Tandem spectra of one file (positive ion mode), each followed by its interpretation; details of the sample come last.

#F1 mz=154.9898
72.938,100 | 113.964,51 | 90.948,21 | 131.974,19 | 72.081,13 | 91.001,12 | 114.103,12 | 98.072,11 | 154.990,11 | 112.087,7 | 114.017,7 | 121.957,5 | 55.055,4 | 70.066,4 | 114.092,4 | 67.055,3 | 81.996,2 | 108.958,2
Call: Probably not a sample metabolite as such: iron adduct ion, FeC4H7N2O+. (p = 0.93). It comes off at 861 s.

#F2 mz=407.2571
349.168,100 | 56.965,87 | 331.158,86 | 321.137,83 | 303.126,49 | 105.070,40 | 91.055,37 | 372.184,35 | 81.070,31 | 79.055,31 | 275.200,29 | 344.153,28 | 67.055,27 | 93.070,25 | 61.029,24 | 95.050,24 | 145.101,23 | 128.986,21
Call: Fragments with one fitting formula: 145.101 C11H13+, 105.070 C8H9+, 95.050 C6H7O+, 93.070 C7H9+, 91.055 C7H7+, 81.070 C6H9+, 79.055 C6H7+, 67.055 C5H7+, 61.029 C2H5O2+. No confident formula. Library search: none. It comes off at 862 s.

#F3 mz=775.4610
275.200,100 | 91.055,52 = C7H7+ | 79.055,46 = C6H7+ | 105.070,41 = C8H9+ | 67.055,41 = C5H7+ | 81.070,40 = C6H9+ | 93.070,38 = C7H9+ | 321.206,31 | 131.086,30 = C10H11+ | 145.101,25 = C11H13+ | 247.169,23 | 349.237,23 | 119.086,23 = C9H11+ | 265.179,22 | 107.086,21 = C8H11+ | 95.086,18 = C7H11+ | 95.050,17 = C6H7O+ | 339.216,17
Call: Ion formula probably C43H67O12+. This ion alone may not settle the call. (p = 0.64). It comes off at 862 s.

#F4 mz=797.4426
797.444,100 = C43H66NaO12+ precursor | 505.240,50 = C25H38NaO9+ | 533.272,25 = C27H42NaO9+ | 184.073,6 = C9H12O4+• | 91.055,5 = C7H7+ | 67.055,5 = C5H7+ | 79.055,5 = C6H7+ | 93.070,5 = C7H9+ | 81.070,4 = C6H9+ | 97.029,4 = C5H5O2+ | 105.070,4 = C8H9+ | 315.193,3 | 61.029,3 = C2H5O2+ | 86.097,3 | 69.034,3 = C4H5O+ | 119.086,3 = C9H11+ | 107.086,2 = C8H11+ | 73.029,2 = C3H5O2+
Call: Tentatively arabidopside A, CCC=CCC1C(=O)C=CC1CCCCCCCC(=O)OCC(COC1OC(CO)C(O)C(O)C1O)OC(=O)CCCCCC1C=CC(=O)C1CC=CCC or a related isomer (C43H66O12, [M+Na]+). (p = 0.51). It comes off at 862 s.
Ranked candidates for C43H66O12 [M+Na]+: 29% arabidopside A, CCC=CCC1C(=O)C=CC1CCCCCCCC(=O)OCC(COC1OC(CO)C(O)C(O)C1O)OC(=O)CCCCCC1C=CC(=O)C1CC=CCC; 4% CCC=CCC1C(=O)C=CC1CCCCCCCC(=O)OC(COC(=O)CCCCCC1C=CC(=O)C1CC=CCC)COC1OC(CO)C(O)C(O)C1O (in silico); 67% none of these

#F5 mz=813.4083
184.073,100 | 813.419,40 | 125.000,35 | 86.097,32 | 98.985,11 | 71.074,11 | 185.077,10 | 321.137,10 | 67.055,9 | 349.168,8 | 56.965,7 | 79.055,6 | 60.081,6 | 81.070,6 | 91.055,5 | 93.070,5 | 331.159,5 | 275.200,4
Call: Fragments with one fitting formula: 93.070 C7H9+, 91.055 C7H7+, 86.097 C5H12N+, 81.070 C6H9+, 79.055 C6H7+, 67.055 C5H7+, 60.081 C3H10N+. No confident formula. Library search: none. It comes off at 864 s.

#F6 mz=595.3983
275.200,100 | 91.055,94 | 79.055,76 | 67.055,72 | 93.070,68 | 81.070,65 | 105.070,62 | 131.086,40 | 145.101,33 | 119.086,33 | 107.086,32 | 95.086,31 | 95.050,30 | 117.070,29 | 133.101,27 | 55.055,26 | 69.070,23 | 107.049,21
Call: Candidate ion formulas, none certain: C37H55O6+, score 0.80. If C37H55O6+: peaks explained: 275.200 C18H27O2+, 145.101 C11H13+, 133.101 C10H13+, 131.086 C10H11+, 119.086 C9H11+, 117.070 C9H9+, 107.086 C8H11+, 107.049 C7H7O+, 105.070 C8H9+, 95.086 C7H11+, 95.050 C6H7O+, 93.070 C7H9+, 91.055 C7H7+, 81.070 C6H9+, 79.055 C6H7+, 69.070 C5H9+, 67.055 C5H7+, 55.055 C4H7+. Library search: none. It comes off at 864 s.

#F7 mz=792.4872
275.200,100 = C18H27O2+ | 91.055,43 = C7H7+ | 321.206,41 = C19H29O4+ | 79.055,39 = C6H7+ | 349.237,37 = C21H33O4+ | 93.070,36 = C7H9+ | 105.070,35 = C8H9+ | 81.070,34 = C6H9+ | 67.055,34 = C5H7+ | 131.086,26 = C10H11+ | 265.179,24 = C16H25O3+ | 247.169,22 = C16H23O2+ | 339.216,21 = C19H31O5+ | 145.101,21 = C11H13+ | 184.073,20 = C9H12O4+• | 107.086,18 = C8H11+ | 119.086,17 = C9H11+ | 117.070,17 = C9H9+
Call: Tentatively arabidopside A, CCC=CCC1C(=O)C=CC1CCCCCCCC(=O)OCC(COC1OC(CO)C(O)C(O)C1O)OC(=O)CCCCCC1C=CC(=O)C1CC=CCC or a related isomer (C43H66O12, [M+NH4]+). (p = 0.51). It comes off at 865 s.
Ranked candidates for C43H66O12 [M+NH4]+: 29% arabidopside A, CCC=CCC1C(=O)C=CC1CCCCCCCC(=O)OCC(COC1OC(CO)C(O)C(O)C1O)OC(=O)CCCCCC1C=CC(=O)C1CC=CCC; 4% CCC=CCC1C(=O)C=CC1CCCCCCCC(=O)OC(COC(=O)CCCCCC1C=CC(=O)C1CC=CCC)COC1OC(CO)C(O)C(O)C1O (in silico); 67% none of these

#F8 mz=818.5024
275.200,100 = C18H27O2+ | 321.206,38 | 67.055,37 = C5H7+ | 349.237,34 | 81.070,33 = C6H9+ | 79.055,32 = C6H7+ | 93.070,32 = C7H9+ | 105.070,30 = C8H9+ | 91.055,30 = C7H7+ | 247.169,22 | 184.073,22 = C9H12O4+• | 265.180,22 = C16H25O3+ | 95.086,20 = C7H11+ | 131.086,20 = C10H11+ | 293.211,20 | 107.086,19 = C8H11+ | 339.216,18 = C19H31O5+ | 367.247,16 = C21H35O5+
Call: Ion formula probably C45H72NO12+. This ion alone may not settle the call. (p = 0.75). It comes off at 865 s.

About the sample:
Organism: Arabidopsis thaliana
Acquired on: Q Exactive
Preparation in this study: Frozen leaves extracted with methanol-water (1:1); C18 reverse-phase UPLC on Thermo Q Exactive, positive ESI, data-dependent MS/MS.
Run details: setting: ambient light; extract: methanol-water (1:1); treatment: wounding; method: C18 reverse phase, positive ESI, Q Exactive; time: 0 h after wounding; material: leaves; genotype: sulfotransferase 2a mutant
Data set: Athaliana WT mutant 0-6h positive mode
MassIVE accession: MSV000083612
